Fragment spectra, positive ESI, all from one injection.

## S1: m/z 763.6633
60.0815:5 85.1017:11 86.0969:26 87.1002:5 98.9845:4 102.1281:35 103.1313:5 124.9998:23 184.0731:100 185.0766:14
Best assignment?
Small ions: 102.1281 C6H16N+, 86.0969 C5H12N+, 85.1017 C6H13+. No confident formula. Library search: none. Elutes at 13.4 min. Energy setting: 40.

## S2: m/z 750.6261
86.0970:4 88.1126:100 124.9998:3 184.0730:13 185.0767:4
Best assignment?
A weak lead: PC O-34:0, C42H86NO7P, [M+H]+. The selected precursor is its M+2 isotope peak. The spectrum may be mixed. Elutes at 13.4 min. Energy setting: 40.

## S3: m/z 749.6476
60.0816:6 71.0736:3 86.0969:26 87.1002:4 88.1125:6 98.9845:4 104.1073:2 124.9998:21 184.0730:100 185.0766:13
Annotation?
Small ions: 88.1125 C5H14N+, 86.0969 C5H12N+, 60.0816 C3H10N+. No confident formula. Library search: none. The spectrum may be mixed. Elutes at 13.4 min. Energy setting: 40.

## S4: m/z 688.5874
57.0708:26[C4H9+] 67.0549:63[C5H7+] 79.0548:28[C6H7+] 81.0704:23[C6H9+] 88.1125:32 89.0602:31 95.0860:44[C7H11+] 102.1281:100 109.1018:28[C8H13+] 339.2891:37[C21H39O3+]
Which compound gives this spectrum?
Ion formula probably C43H78NO5+. Elutes at 13.4 min. Energy setting: 40.

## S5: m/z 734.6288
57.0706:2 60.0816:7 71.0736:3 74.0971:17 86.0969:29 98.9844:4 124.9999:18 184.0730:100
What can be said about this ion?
Small ions: 86.0969 C5H12N+, 74.0971 C4H12N+, 60.0816 C3H10N+. No confident formula. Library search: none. Elutes at 13.4 min. Energy setting: 40.

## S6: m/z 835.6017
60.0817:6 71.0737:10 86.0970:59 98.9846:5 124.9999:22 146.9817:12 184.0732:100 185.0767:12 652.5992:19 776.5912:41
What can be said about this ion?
Lipid PC 40:6 (C48H84NO8P, [M+H]+); chains and positions are not fixed. The selected precursor is its M+1 isotope peak. The spectrum may be mixed. Elutes at 13.4 min. Energy setting: 40.

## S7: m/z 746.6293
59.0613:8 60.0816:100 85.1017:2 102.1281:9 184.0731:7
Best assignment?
Small ions: 102.1281 C6H16N+, 60.0816 C3H10N+, 59.0613 C2H7N2+. No confident formula. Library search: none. Elutes at 13.5 min. Energy setting: 40.

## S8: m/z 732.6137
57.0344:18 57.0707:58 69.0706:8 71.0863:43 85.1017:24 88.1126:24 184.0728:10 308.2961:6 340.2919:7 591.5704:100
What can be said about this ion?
Ranked ion formulas (unconfirmed): C45H82NO6+ 0.78. If C45H82NO6+: peaks explained: 591.5704 C39H75O3+, 308.2961 C20H38NO+, 85.1017 C6H13+, 71.0863 C5H11+, 69.0706 C5H9+, 57.0707 C4H9+, 57.0344 C3H5O+. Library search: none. Elutes at 13.5 min. Energy setting: 40.

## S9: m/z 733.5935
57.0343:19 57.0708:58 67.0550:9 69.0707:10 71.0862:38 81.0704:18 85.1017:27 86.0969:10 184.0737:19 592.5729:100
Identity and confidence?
Ion formula C41H83NO7P+; adduct and structure open. Class: Glycerophospholipids. The selected precursor is its M+1 isotope peak. The spectrum may be mixed. Elutes at 13.5 min. Energy setting: 40.

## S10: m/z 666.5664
57.0707:19[C4H9+] 60.0816:10[C3H10N+] 67.0551:10[C5H7+] 81.0705:11[C6H9+] 95.0858:10[C7H11+] 102.1280:100[C6H16N+] 311.2934:17 369.2997:20[C22H41O4+] 421.3300:19[C26H45O4+] 547.4720:9[C35H63O4+]
Best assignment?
Ion formula probably C40H76NO6+. The spectrum may be mixed. Elutes at 13.5 min. Energy setting: 40.

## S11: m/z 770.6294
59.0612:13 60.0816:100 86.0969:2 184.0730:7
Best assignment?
Small ions: 60.0816 C3H10N+, 59.0612 C2H7N2+. No confident formula. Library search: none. Elutes at 13.6 min. Energy setting: 40.

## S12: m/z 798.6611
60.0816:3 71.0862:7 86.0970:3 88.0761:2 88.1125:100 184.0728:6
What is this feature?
Small ions: 88.1125 C5H14N+, 71.0862 C5H11+. No confident formula. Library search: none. Elutes at 13.6 min. Energy setting: 40.

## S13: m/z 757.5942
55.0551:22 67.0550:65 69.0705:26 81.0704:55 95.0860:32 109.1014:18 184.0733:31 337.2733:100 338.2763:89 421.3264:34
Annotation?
Ion formula C43H83NO7P+; adduct and structure open. Class: Glycerophospholipids. The selected precursor is its M+1 isotope peak. The spectrum may be mixed. Elutes at 13.6 min. Energy setting: 40.

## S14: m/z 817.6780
60.0816:6[C3H10N+] 71.0737:3 86.0969:27[C5H12N+] 87.1002:3 98.9845:4 104.1072:2 124.9998:20[C2H6O4P+] 184.0730:100[C5H15NO4P+] 185.0765:12
Best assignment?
A weak lead: PC O-38:2, C46H90NO7P, [M+NH4]+. Another ion of the same compound would help confirm this. The spectrum may be mixed. Elutes at 13.6 min. Energy setting: 40.

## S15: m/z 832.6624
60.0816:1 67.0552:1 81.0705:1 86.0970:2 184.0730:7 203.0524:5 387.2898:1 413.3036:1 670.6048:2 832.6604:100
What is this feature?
Small ions: 86.0970 C5H12N+, 81.0705 C6H9+, 67.0552 C5H7+, 60.0816 C3H10N+. No confident formula. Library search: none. Elutes at 13.6 min. Energy setting: 40.

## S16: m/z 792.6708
67.0550:5[C5H7+] 81.0705:4 82.0657:16[C5H8N+] 184.0730:5 252.2680:7[C17H34N+] 264.2679:100[C18H34N+] 282.2783:6[C18H36NO+] 612.6069:9 630.6178:4[C42H80NO2+] 792.6685:9[C48H90NO7+ (precursor)]
What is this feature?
Likely the lipid HexCer 42:2;O2 (C48H91NO8, [M+H-H2O]+). Elutes at 13.6 min. Energy setting: 40.

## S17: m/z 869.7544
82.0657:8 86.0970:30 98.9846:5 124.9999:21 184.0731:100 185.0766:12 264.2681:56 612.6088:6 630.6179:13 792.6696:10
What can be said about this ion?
Small ions: 86.0970 C5H12N+, 82.0657 C5H8N+. No confident formula. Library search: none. Elutes at 13.6 min. Energy setting: 40.

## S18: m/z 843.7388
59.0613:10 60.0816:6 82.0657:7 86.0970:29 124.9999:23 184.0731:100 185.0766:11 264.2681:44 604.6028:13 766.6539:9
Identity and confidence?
Small ions: 86.0970 C5H12N+, 82.0657 C5H8N+, 60.0816 C3H10N+, 59.0613 C2H7N2+. No confident formula. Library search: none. Elutes at 13.6 min. Energy setting: 40.

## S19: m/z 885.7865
81.0705:7[C6H9+] 82.0657:17[C5H8N+] 102.1282:28[C6H16N+] 252.2677:5 264.2679:100[C18H34N+] 264.2952:6 282.2793:7[C18H36NO+] 586.5905:10 604.6020:26[C40H78NO2+] 766.6518:24
What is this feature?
C52H105N2O8+; most likely C52H101NO8 as [M+NH4]+. No structure assigned. Class: Sphingolipids. Elutes at 13.7 min. Energy setting: 40.

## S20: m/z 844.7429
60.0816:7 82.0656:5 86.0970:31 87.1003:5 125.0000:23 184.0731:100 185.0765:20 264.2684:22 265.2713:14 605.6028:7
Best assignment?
Small ions: 86.0970 C5H12N+, 82.0656 C5H8N+, 60.0816 C3H10N+. No confident formula. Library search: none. Elutes at 13.7 min. Energy setting: 40.

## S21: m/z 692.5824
55.0551:35[C4H7+] 67.0550:100[C5H7+] 69.0707:40[C5H9+] 79.0548:35[C6H7+] 81.0705:83[C6H9+] 93.0704:38[C7H9+] 95.0860:70[C7H11+] 393.2994:69[C24H41O4+] 395.3144:97 407.3149:72[C25H43O4+]
What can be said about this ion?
Ion formula probably C42H78NO6+. Elutes at 13.7 min. Energy setting: 40.

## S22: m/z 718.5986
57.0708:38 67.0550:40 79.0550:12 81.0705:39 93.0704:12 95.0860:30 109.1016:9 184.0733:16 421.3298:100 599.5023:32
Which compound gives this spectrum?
Small ions: 109.1016 C8H13+, 95.0860 C7H11+, 93.0704 C7H9+, 81.0705 C6H9+, 79.0550 C6H7+, 67.0550 C5H7+, 57.0708 C4H9+. No confident formula. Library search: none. Elutes at 13.7 min. Energy setting: 40.

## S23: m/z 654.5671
57.0707:42[C4H9+] 67.0550:42[C5H7+] 71.0863:77[C5H11+] 81.0705:52[C6H9+] 88.1126:44 95.0859:47[C7H11+] 381.2987:69 383.3145:80[C23H43O4+] 409.3297:70 521.4547:100
Identity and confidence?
Ion formula C39H76NO6+; adduct and structure open. Class: Glycerolipids. Elutes at 13.7 min. Energy setting: 40.

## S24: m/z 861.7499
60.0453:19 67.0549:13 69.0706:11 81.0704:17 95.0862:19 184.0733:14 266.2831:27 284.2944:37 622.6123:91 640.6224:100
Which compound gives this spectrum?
Small ions: 95.0862 C7H11+, 81.0704 C6H9+, 69.0706 C5H9+, 67.0549 C5H7+, 60.0453 C2H6NO+. No confident formula. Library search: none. Elutes at 13.7 min. Energy setting: 40.

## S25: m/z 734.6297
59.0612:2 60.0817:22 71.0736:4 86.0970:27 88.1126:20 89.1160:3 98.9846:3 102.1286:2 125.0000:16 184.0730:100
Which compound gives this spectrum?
Small ions: 88.1126 C5H14N+, 86.0970 C5H12N+, 60.0817 C3H10N+. No confident formula. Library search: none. Elutes at 13.7 min. Energy setting: 40.

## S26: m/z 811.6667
60.0815:7[C3H10N+] 86.0970:34[C5H12N+] 124.9998:24[C2H6O4P+] 146.9812:9 184.0730:100[C5H15NO4P+] 185.0769:8 262.2522:31[C18H32N+] 263.2561:16 631.6187:7 752.5914:11
Identity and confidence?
Likely the lipid SM 42:3;O2 (C47H91N2O6P, [M+H]+). The spectrum may be mixed. Elutes at 13.7 min. Energy setting: 40.

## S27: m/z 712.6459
57.0708:5[C4H9+] 85.1017:29[C6H13+] 88.1125:4 102.1280:100
What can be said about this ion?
Ion formula probably C43H86NO6+. Elutes at 13.7 min. Energy setting: 40.

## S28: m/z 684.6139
57.0708:11[C4H9+] 59.0613:2 73.0476:3 74.0971:100[C4H12N+] 88.1126:3 91.0579:4 429.0874:4
Annotation?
Ion formula probably C41H82NO6+. Elutes at 13.7 min. Energy setting: 40.

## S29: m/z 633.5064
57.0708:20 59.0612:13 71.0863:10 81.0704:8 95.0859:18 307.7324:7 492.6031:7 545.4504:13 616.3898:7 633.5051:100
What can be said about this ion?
Ion formula C37H70NaO6+; adduct and structure open. Another ion of the same compound would help confirm this. Elutes at 13.8 min. Energy setting: 40.

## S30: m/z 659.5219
55.0550:5[C4H7+] 57.0706:7[C4H9+] 67.0549:7[C5H7+] 69.0705:6[C5H9+] 81.0706:8[C6H9+] 95.0858:8[C7H11+] 403.2822:6[C23H40NaO4+] 549.4847:5[C33H66NaO4+] 571.4668:7 659.5211:100[C39H72NaO6+ (precursor)]
Identity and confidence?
C39H72NaO6+; most likely C39H72O6 as [M+Na]+. No structure assigned. Class: Glycerolipids. Elutes at 13.8 min. Energy setting: 40.

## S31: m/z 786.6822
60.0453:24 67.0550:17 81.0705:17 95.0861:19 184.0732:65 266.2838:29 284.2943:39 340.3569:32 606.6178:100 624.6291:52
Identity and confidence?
Mass differences fit C6H10O5 to 624.6291. Small ions: 95.0861 C7H11+, 81.0705 C6H9+, 67.0550 C5H7+, 60.0453 C2H6NO+. No confident formula. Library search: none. Elutes at 13.8 min. Energy setting: 40.

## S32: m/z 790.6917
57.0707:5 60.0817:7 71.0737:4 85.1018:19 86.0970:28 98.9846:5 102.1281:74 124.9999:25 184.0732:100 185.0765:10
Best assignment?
Small ions: 102.1281 C6H16N+, 86.0970 C5H12N+, 85.1018 C6H13+, 60.0817 C3H10N+. No confident formula. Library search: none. Elutes at 13.9 min. Energy setting: 40.

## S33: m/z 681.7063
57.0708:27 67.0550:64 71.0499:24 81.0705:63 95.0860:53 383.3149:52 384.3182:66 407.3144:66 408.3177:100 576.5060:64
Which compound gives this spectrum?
Small ions: 95.0860 C7H11+, 81.0705 C6H9+, 71.0499 C4H7O+, 67.0550 C5H7+, 57.0708 C4H9+. No confident formula. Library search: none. The spectrum may be mixed. Elutes at 13.9 min. Energy setting: 40.

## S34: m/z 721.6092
59.0613:100[C2H7N2+]
Annotation?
Ion formula probably C43H81N2O6+. Another ion of the same compound would help confirm this. Elutes at 13.9 min. Energy setting: 40.

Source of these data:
Organism or sample type: Mus musculus
MS platform: Thermo Q Exactive Plus Orbitrap
Study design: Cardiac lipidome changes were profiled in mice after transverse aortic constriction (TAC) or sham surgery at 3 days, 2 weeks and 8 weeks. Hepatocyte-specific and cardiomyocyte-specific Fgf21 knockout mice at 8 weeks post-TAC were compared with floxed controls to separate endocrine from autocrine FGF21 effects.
Time: 2 weeks post-surgery
Treatment: sham surgery (control)
Genotype: Fgf21 floxed control (wild type)
Method: positive ion mode, reversed phase C18
Material: heart
Study: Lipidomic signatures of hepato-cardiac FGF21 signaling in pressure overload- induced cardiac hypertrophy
